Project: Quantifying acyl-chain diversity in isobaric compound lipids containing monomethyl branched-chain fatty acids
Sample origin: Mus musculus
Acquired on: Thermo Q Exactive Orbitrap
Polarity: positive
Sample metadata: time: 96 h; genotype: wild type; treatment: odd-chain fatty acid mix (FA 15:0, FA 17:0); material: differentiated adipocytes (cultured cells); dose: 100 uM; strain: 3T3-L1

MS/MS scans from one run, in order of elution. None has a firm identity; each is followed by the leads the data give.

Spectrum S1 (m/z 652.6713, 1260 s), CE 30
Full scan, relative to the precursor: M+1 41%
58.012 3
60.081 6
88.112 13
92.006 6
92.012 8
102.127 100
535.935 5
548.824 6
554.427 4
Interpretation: By mass alone: 102.127 C6H16N+, 88.112 C5H14N+, 60.081 C3H10N+. Tentative formulas, best first: C41H86N3O2+ (score 0.27, explains 54%). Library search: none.

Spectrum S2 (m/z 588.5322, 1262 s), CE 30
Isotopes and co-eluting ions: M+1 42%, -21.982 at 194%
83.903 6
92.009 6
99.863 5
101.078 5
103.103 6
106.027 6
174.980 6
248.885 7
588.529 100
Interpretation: Composition C36H71NNaO3+; not identified further. Another ion of the same compound would help confirm this.

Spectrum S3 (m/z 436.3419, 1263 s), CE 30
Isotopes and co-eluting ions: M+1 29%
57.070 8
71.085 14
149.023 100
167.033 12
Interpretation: C26H46NO4+; most likely C26H42O4 as [M+NH4]+. No structure assigned. Likely class: Benzene and substituted derivatives.
Chance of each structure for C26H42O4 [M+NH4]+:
- 0.11 Dinonyl phthalate, CCCCCCCCCOC(=O)c1ccccc1C(=O)OCCCCCCCCC
- 0.05 Octyl decyl phthalate, CCCCCCCCCCOC(=O)c1ccccc1C(=O)OCCCCCCCC
- 0.04 1-O-heptyl 2-O-undecyl benzene-1,2-dicarboxylate, CCCCCCCCCCCOC(=O)c1ccccc1C(=O)OCCCCCCC
- 0.03 bis(2-ethylheptyl) benzene-1,2-dicarboxylate, CCCCCC(CC)COC(=O)c1ccccc1C(=O)OCC(CC)CCCCC
- 0.77 none of these
Peaks:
- 167.033: C8H7O4+
- 149.023: C8H5O3+
- 71.085: C5H11+
- 57.070: C4H9+

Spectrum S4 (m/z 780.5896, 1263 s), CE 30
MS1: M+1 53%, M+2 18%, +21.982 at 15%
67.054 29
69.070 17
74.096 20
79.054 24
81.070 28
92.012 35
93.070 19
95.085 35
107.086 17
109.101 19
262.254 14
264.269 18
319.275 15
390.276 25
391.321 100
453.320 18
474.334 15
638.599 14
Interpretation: Tentative composition C45H83NO7P+. Likely class: Glycerophospholipids.
Peaks:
- 474.334: C25H49NO5P+
- 391.321: C25H43O3+
- 390.276: C20H41NO4P+
- 109.101: C8H13+
- 107.086: C8H11+
- 95.085: C7H11+
- 93.070: C7H9+
- 81.070: C6H9+
- 79.054: C6H7+
- 74.096: C4H12N+
- 69.070: C5H9+
- 67.054: C5H7+

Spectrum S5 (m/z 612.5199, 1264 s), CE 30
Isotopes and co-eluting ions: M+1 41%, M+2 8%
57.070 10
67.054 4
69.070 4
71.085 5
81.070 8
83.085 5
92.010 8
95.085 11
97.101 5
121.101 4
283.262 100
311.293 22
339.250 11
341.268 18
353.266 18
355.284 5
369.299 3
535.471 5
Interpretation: Tentative composition C36H70NO6+.
Peaks:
- 535.471: C34H63O4+ (loss of C2H7NO2)
- 355.284: C21H39O4+
- 341.268: C20H37O4+
- 311.293: C20H39O2+
- 283.262: C18H35O2+
- 121.101: C9H13+
- 97.101: C7H13+
- 95.085: C7H11+
- 83.085: C6H11+
- 81.070: C6H9+
- 71.085: C5H11+
- 69.070: C5H9+
- 57.070: C4H9+

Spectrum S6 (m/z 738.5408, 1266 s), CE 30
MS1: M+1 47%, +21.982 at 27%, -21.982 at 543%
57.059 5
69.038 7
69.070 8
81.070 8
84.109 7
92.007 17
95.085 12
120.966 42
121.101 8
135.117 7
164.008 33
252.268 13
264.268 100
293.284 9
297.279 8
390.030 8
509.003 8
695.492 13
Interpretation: Tentative composition C40H78NNaO7P+. Another ion of the same compound would help confirm this.
Peaks:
- 297.279: C19H37O2+
- 264.268: C18H34N+
- 252.268: C17H34N+
- 164.008: C2H8NNaO4P+
- 135.117: C10H15+
- 121.101: C9H13+
- 95.085: C7H11+
- 81.070: C6H9+
- 69.070: C5H9+

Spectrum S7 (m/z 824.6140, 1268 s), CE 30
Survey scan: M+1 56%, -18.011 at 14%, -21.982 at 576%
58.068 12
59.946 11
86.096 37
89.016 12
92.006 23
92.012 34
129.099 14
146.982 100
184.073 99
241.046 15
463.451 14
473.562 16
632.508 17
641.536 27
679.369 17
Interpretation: Tentative composition C45H88NNaO8P+. Likely class: Glycerophospholipids. A better scan would help confirm this.
Peaks:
- 463.451: C31H59O2+
- 146.982: C2H5NaO4P+
- 86.096: C5H12N+

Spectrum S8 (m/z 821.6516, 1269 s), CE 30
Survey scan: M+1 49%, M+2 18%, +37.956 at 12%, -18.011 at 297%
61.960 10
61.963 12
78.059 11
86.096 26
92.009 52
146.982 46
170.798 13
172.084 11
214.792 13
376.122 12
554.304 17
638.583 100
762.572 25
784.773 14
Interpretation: C46H91N2NaO6P+; most likely C46H91N2O6P as [M+Na]+. No structure assigned.
Peaks:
- 638.583: C41H77NNaO2+ (loss of C5H14NO4P)
- 146.982: C2H5NaO4P+
- 86.096: C5H12N+

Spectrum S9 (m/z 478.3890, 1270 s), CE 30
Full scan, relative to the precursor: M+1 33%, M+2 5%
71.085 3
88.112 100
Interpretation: Tentative composition C29H52NO4+.
Peaks:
- 88.112: C5H14N+

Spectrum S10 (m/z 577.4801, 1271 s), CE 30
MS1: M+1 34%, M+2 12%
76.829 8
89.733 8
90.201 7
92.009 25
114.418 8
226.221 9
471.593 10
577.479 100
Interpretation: Composition C34H66NaO5+; not identified further. Another ion of the same compound would help confirm this.

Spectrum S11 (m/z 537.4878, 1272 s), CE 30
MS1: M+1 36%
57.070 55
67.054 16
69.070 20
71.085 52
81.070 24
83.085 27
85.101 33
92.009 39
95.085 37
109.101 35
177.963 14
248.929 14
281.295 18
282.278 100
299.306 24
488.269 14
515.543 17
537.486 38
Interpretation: Composition C34H65O4+; not identified further. Likely class: Glycerolipids. A better scan would help confirm this.
Peaks:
- 537.486: precursor
- 109.101: C8H13+
- 95.085: C7H11+
- 85.101: C6H13+
- 83.085: C6H11+
- 81.070: C6H9+
- 71.085: C5H11+
- 69.070: C5H9+
- 67.054: C5H7+
- 57.070: C4H9+

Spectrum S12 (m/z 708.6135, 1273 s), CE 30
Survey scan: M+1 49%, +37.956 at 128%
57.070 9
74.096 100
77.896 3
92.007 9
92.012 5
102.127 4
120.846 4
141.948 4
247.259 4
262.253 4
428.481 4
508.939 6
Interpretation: Tentative formulas, best first: C43H82NO6+ (score 0.85, explains 50%). If C43H82NO6+: peaks explained: 262.253 C18H32N+, 57.070 C4H9+. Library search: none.

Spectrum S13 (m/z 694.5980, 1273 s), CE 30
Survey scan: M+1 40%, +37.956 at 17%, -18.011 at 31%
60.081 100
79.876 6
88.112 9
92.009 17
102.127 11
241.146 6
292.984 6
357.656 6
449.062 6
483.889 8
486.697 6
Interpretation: Tentative composition C42H80NO6+. A better scan would help confirm this.
Peaks:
- 102.127: C6H16N+
- 88.112: C5H14N+
- 60.081: C3H10N+

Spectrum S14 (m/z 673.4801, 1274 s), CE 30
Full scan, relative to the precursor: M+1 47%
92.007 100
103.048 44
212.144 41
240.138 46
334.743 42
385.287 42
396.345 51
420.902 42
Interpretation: Composition C39H70KO6+; not identified further. Another ion of the same compound would help confirm this. Much of the strong signal is not assigned to this ion.

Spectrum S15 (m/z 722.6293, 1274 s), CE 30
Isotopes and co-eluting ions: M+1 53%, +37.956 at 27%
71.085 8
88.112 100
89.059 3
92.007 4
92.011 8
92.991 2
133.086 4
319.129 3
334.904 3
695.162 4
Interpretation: By mass alone: 88.112 C5H14N+, 71.085 C5H11+. No confident formula. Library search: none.

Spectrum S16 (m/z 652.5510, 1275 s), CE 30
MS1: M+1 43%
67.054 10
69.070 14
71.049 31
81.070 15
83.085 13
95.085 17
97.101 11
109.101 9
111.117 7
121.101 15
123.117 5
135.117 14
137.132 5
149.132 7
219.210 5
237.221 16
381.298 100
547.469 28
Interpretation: Tentative composition C39H74NO6+.
Peaks:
- 547.469: C35H63O4+ (loss of C4H11NO2)
- 381.298: C23H41O4+
- 237.221: C16H29O+
- 219.210: C16H27+
- 149.132: C11H17+
- 137.132: C10H17+
- 135.117: C10H15+
- 123.117: C9H15+
- 121.101: C9H13+
- 111.117: C8H15+
- 109.101: C8H13+
- 97.101: C7H13+
- 95.085: C7H11+
- 83.085: C6H11+
- 81.070: C6H9+
- 71.049: C4H7O+
- 69.070: C5H9+
- 67.054: C5H7+

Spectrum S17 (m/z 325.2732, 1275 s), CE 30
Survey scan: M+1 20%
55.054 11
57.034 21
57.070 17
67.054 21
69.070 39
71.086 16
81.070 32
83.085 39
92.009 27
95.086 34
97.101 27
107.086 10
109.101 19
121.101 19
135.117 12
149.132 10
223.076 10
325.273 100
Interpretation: C20H37O3+; most likely C20H38O4 as [M+H-H2O]+. No structure assigned.
Peaks:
- 325.273: precursor
- 149.132: C11H17+ (loss of C9H20O3)
- 135.117: C10H15+ (loss of C10H22O3)
- 121.101: C9H13+
- 109.101: C8H13+
- 107.086: C8H11+
- 97.101: C7H13+
- 95.086: C7H11+
- 83.085: C6H11+
- 81.070: C6H9+
- 71.086: C5H11+
- 69.070: C5H9+
- 67.054: C5H7+
- 57.070: C4H9+
- 57.034: C3H5O+
- 55.054: C4H7+

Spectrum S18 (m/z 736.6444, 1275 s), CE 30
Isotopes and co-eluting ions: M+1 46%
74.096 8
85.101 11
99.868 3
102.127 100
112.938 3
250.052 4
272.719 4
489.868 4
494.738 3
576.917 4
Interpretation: Tentative composition C45H86NO6+.
Peaks:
- 85.101: C6H13+

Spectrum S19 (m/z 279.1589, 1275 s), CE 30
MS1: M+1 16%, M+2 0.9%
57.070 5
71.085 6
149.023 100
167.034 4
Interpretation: Tentatively MEHP, CCCCC(CC)COC(=O)c1ccccc1C(=O)O (C16H22O4, [M+H]+). Likely class: Benzene and substituted derivatives.
Chance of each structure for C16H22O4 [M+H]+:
- 0.66 MEHP, CCCCC(CC)COC(=O)c1ccccc1C(=O)O
- 0.04 Octyl hydrogen phthalate, CCCCCCCCOC(=O)c1ccccc1C(=O)O
- 0.30 none of these
Peaks:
- 149.023: C8H5O3+ (loss of C8H18O)
- 71.085: C5H11+
- 57.070: C4H9+

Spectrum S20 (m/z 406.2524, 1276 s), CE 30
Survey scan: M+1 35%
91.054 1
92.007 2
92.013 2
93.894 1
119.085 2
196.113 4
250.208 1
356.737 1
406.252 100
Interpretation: Tentative composition C30H32N+. A better scan would help confirm this.

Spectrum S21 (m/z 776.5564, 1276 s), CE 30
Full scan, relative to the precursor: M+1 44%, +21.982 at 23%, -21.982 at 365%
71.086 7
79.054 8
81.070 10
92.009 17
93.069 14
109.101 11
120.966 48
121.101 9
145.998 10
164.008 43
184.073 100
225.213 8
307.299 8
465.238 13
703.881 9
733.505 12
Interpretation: Tentative composition C43H80NNaO7P+. A better scan would help confirm this.
Peaks:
- 307.299: C21H39O+
- 164.008: C2H8NNaO4P+
- 145.998: C2H6NNaO3P+
- 121.101: C9H13+
- 109.101: C8H13+
- 93.069: C7H9+
- 81.070: C6H9+
- 79.054: C6H7+
- 71.086: C5H11+

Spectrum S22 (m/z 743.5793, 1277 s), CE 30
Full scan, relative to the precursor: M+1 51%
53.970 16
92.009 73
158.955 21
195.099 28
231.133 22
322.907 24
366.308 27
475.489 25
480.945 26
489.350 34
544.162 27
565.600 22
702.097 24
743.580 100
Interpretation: Composition C44H80NaO7+; not identified further. A better scan would help confirm this.

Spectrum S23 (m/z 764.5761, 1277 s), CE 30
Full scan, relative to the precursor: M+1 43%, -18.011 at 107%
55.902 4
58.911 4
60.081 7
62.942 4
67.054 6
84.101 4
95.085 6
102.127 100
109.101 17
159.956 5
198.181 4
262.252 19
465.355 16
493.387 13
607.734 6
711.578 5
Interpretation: By mass alone: 109.101 C8H13+, 102.127 C6H16N+, 95.085 C7H11+, 67.054 C5H7+, 60.081 C3H10N+. No confident formula. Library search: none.

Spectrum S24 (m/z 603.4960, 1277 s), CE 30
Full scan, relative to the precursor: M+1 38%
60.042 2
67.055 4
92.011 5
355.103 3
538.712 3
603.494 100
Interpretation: Composition C36H68NaO5+; not identified further. Another ion of the same compound would help confirm this.

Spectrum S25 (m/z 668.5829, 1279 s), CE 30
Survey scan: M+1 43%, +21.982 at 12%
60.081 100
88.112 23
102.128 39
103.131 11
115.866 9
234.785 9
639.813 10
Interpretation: Tentative formulas, best first: C40H78NO6+ (score 0.75, explains 62%). If C40H78NO6+: fragments: 102.128 C6H16N+, 88.112 C5H14N+, 60.081 C3H10N+. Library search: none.
